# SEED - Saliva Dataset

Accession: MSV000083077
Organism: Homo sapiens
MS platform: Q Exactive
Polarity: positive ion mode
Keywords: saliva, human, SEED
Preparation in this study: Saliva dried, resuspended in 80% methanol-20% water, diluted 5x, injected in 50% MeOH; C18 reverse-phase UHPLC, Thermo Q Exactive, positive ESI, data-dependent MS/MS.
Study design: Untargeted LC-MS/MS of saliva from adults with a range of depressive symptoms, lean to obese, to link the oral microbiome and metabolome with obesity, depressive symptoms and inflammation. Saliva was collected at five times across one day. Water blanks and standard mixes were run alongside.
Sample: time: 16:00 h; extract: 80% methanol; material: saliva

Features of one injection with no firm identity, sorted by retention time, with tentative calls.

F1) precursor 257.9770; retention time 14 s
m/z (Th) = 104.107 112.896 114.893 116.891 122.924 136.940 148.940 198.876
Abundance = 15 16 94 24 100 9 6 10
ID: Reads as inorganic or metal-containing ion. (p = 0.80)

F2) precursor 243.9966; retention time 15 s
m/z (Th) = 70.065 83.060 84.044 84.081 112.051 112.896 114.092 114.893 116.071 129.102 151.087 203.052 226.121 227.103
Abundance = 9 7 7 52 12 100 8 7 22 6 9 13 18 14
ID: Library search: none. No formula scored well.

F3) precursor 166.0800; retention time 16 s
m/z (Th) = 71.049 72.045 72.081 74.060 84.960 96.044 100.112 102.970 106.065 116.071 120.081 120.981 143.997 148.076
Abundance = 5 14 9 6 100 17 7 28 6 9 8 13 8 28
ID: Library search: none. No formula scored well.
